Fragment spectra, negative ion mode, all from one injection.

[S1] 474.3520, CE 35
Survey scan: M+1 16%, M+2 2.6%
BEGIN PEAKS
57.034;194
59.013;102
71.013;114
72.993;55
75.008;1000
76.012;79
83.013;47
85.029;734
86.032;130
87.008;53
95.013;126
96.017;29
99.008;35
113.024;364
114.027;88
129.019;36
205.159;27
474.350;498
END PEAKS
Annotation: C26H49O7-; most likely C26H50O7 as [M-H]-. No structure assigned. What was isolated is the M+1 isotope of that ion. Retention 11.6 min.

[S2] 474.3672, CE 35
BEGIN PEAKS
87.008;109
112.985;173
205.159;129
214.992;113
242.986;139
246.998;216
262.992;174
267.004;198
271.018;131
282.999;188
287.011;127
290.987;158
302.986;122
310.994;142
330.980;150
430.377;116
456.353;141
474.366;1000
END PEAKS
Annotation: Ion formula probably C30H49O4-. What was isolated is the M+1 isotope of that ion. The spectrum may be mixed. Retention 11.5 min.

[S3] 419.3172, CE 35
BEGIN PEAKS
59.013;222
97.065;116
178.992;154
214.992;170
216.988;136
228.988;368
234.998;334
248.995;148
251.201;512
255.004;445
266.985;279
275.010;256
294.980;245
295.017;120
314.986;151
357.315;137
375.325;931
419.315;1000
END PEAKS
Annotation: Ion formula probably C26H43O4-. Some main peaks are unassigned, so the spectrum may be mixed. The spectrum may be mixed. Retention 11.0 min.

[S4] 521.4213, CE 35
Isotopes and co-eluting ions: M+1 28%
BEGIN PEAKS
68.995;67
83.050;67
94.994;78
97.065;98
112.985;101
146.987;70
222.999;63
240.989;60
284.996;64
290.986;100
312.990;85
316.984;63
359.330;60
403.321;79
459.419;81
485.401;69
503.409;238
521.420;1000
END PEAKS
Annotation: No confident formula. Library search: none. Retention 11.8 min.

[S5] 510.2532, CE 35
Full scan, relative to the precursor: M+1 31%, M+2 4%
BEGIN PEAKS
74.024;48 (C2H4NO2-)
96.960;1000 (HO4S-)
284.267;12
285.270;11
286.992;11
306.999;17
313.238;12
327.006;15
347.012;12
430.296;17
510.252;192 (precursor)
END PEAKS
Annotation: [M-H]- of C26H41NO7S; a weak lead is CC(CCC(=O)NCC(=O)O)C1CCC2C3CC=C4CC(OS(=O)(=O)O)CCC4(C)C3CCC12C or something close to it. Likely class: Steroids and steroid derivatives. Retention 10.9 min.
Candidates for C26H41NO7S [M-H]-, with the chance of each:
  CC(CCC(=O)NCC(=O)O)C1CCC2C3CC=C4CC(OS(=O)(=O)O)CCC4(C)C3CCC12C, p=0.31
  not listed, p=0.69

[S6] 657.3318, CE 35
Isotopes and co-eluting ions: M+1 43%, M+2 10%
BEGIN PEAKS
75.008;76 (C2H3O3-)
78.959;48
85.029;77 (C4H5O2-)
96.960;1000 (HO4S-)
112.985;29
113.024;55 (C5H5O3-)
143.039;22
174.955;62 (CH3O8S-)
201.071;26
297.941;27
322.790;29
411.967;27
481.298;322 (C27H45O5S-)
577.373;97 (C33H53O8- (loss of SO3))
657.330;297 (precursor)
END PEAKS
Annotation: [M-H]- of C33H54O11S; a weak lead is CC(C)C(CCC(C)C1CCC2C3CC=C4CC(OS(=O)(=O)O)CCC4(C)C3CCC12C)OC1OC(C(=O)O)C(O)C(O)C1O or something close to it. Likely class: Steroids and steroid derivatives. Retention 13.3 min.
Candidates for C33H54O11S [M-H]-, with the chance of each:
  CC(C)CCCC(C)C1CCC2C3CC(OS(=O)(=O)O)C4CC(OC5OC(C(=O)O)C(O)C(O)C5O)CCC4(C)C3=CCC12C (in silico), p=0.13
  CC(C)C(CCC(C)C1CCC2C3CC=C4CC(OS(=O)(=O)O)CCC4(C)C3CCC12C)OC1OC(C(=O)O)C(O)C(O)C1O, p=0.11
  not listed, p=0.76

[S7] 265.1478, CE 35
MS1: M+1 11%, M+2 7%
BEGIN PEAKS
68.995;94
79.957;18
96.960;1000 (HO4S-)
108.990;12
112.985;46
116.995;18
128.995;20
130.992;13
178.992;25
216.988;23
244.984;11
265.147;104 (precursor)
END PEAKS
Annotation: Likely Dodecyl sulfate, CCCCCCCCCCCCOS(=O)(=O)O or a close isomer (C12H26O4S, [M-H]-). Likely class: Organic sulfuric acids and derivatives. This scan alone may not settle the call. Retention 11.6 min.
Candidates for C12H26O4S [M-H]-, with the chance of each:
  Dodecyl sulfate, CCCCCCCCCCCCOS(=O)(=O)O, p=0.83
  not listed, p=0.17

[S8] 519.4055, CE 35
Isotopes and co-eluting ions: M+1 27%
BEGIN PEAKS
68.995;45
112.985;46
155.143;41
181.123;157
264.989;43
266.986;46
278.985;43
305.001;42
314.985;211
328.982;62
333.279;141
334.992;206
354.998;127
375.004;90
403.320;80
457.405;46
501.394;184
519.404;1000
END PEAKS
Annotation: Ion formula probably C32H55O5-. Retention 11.1 min.

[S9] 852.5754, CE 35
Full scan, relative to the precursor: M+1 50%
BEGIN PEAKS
78.959;120 (O3P-)
168.043;134
224.069;97
255.232;584 (C16H31O2-)
256.236;45
259.242;79 (C19H31-)
279.232;115 (C18H31O2-)
281.248;712 (C18H33O2-)
283.263;156 (C18H35O2-)
285.258;68 (C21H33-)
301.217;167
303.233;1000
305.248;118
327.233;40
328.236;49
329.248;639
506.325;42
792.553;448 (C45H79NO8P- (loss of H5NaO2))
END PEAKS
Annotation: Ion formula probably C45H84NNaO10P-. Another ion of the same compound would help confirm this. Retention 13.2 min.

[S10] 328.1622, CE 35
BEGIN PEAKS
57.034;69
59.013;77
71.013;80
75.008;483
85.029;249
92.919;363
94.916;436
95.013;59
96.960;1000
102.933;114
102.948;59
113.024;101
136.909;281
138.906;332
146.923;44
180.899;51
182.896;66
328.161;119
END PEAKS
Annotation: No confident formula. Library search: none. Retention 13.4 min.

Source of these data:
Species: Homo sapiens
Instrument: Thermo Orbitrap Fusion Lumos Tribrid
Sample metadata: material: bone marrow serum; method: reversed-phase negative; treatment: CD19 CAR T cell therapy; time: day 28 after CAR T infusion; clinical group: leukemia, long-term responder to CD19 CAR T therapy; outcome: Long-term responders
Project: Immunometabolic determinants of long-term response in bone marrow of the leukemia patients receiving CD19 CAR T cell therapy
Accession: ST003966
